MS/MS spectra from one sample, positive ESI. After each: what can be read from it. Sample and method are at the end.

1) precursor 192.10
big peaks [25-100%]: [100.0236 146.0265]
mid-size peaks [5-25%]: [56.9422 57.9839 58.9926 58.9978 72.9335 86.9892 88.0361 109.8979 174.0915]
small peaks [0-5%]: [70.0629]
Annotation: Reads as inorganic or metal-containing ion. This scan alone may not settle the call. Confidence 0.78. The spectrum may be mixed. RT = 76 s

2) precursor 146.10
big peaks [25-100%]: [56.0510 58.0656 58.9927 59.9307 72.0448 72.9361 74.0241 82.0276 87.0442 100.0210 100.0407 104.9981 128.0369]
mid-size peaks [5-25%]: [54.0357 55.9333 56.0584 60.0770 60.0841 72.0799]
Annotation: Reads as inorganic or metal-containing ion. This scan alone may not settle the call. Confidence 0.78. RT = 76 s

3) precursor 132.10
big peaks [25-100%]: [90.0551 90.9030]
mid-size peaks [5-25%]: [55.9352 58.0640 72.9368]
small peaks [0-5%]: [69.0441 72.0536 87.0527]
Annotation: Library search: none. No formula scored well. RT = 76 s

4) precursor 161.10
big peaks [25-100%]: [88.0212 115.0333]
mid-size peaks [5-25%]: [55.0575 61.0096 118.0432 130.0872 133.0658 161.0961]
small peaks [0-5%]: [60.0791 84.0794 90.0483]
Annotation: Reads as inorganic or metal-containing ion. This scan alone may not settle the call. Confidence 0.78. RT = 76 s

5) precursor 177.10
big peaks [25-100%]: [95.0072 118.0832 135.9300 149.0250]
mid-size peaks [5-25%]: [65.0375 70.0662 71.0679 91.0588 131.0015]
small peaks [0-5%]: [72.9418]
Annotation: Reads as inorganic or metal-containing ion. This scan alone may not settle the call. Confidence 0.78. RT = 77 s

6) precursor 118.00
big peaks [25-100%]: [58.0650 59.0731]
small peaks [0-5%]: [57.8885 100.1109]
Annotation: Reads as inorganic or metal-containing ion. This scan alone may not settle the call. Confidence 0.78. RT = 77 s

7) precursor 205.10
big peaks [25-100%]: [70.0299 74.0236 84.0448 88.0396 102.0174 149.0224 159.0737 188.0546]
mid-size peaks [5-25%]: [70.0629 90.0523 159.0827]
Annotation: Reads as inorganic or metal-containing ion. This scan alone may not settle the call. Confidence 0.78. RT = 77 s

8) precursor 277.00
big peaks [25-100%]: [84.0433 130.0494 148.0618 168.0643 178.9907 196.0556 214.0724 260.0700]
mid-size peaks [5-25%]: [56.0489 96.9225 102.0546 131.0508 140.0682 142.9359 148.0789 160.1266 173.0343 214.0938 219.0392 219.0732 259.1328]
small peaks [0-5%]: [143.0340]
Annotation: Reads as inorganic or metal-containing ion. This scan alone may not settle the call. Confidence 0.78. The spectrum may be mixed. RT = 77 s

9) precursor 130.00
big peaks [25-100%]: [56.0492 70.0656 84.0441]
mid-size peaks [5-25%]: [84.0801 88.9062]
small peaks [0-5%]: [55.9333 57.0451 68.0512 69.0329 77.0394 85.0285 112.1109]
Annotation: Reads as inorganic or metal-containing ion. This scan alone may not settle the call. Confidence 0.78. RT = 77 s

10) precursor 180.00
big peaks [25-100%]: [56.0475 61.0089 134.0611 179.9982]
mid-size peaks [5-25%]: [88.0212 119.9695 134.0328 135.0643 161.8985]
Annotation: Reads as inorganic or metal-containing ion. This scan alone may not settle the call. Confidence 0.78. RT = 77 s

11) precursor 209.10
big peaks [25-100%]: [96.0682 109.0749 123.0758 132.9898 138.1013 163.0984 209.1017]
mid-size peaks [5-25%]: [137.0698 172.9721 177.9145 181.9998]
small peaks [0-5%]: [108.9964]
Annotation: Reads as inorganic or metal-containing ion. This scan alone may not settle the call. Confidence 0.78. RT = 77 s

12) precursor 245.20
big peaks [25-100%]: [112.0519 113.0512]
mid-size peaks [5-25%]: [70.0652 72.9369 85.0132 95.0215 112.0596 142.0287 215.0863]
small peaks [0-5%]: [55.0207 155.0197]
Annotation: Reads as inorganic or metal-containing ion. This scan alone may not settle the call. Confidence 0.78. RT = 77 s

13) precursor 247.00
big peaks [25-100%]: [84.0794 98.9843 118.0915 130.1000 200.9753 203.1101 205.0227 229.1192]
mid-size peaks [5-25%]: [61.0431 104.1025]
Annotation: Reads as inorganic or metal-containing ion. This scan alone may not settle the call. Confidence 0.78. RT = 77 s

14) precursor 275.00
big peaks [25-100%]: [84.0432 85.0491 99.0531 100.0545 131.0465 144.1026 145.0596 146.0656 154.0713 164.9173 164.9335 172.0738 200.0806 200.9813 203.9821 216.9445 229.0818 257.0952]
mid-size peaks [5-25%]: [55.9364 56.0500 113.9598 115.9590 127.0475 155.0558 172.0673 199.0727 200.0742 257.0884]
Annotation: Reads as inorganic or metal-containing ion. This scan alone may not settle the call. Confidence 0.78. RT = 78 s

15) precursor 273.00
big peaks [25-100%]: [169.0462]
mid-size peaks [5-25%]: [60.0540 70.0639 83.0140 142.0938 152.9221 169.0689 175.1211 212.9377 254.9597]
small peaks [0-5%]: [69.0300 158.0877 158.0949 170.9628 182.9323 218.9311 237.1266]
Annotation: Reads as inorganic or metal-containing ion. This scan alone may not settle the call. Confidence 0.78. RT = 78 s

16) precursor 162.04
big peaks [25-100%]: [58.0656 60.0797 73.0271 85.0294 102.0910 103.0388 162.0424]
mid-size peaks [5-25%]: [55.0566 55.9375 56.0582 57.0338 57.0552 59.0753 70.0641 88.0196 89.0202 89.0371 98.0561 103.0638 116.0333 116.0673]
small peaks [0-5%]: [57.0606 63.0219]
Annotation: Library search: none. No formula scored well. Fragments with one fitting formula: 103.0388 C4H7O3+, 58.0656 C3H8N+, 57.0338 C3H5O+. The spectrum may be mixed. RT = 78 s

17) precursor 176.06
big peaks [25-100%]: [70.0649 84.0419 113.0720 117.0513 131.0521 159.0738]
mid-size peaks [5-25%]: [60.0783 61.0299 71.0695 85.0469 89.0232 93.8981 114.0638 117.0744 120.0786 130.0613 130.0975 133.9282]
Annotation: Reads as inorganic or metal-containing ion. This scan alone may not settle the call. Confidence 0.78. The spectrum may be mixed. RT = 78 s

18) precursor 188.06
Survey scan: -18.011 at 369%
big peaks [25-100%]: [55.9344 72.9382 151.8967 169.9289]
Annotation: Reads as inorganic or metal-containing ion. This scan alone may not settle the call. Confidence 0.78. RT = 78 s

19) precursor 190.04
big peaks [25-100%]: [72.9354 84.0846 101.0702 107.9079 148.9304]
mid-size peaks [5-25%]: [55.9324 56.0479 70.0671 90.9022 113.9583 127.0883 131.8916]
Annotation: Reads as inorganic or metal-containing ion. This scan alone may not settle the call. Confidence 0.78. RT = 78 s

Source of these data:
Organism: Mus musculus
MS platform: ABI Sciex 5600 TripleTOF
Preparation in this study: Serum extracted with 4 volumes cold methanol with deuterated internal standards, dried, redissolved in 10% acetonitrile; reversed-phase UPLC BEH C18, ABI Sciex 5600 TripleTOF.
Run details: material: serum; genotype: Ahr knockout (Ahr-/-); treatment: none (chow diet); chromatography: Reversed phase; ACQUITY UPLC BEH C18 (100 x 2.1mm,1.7um)
Study: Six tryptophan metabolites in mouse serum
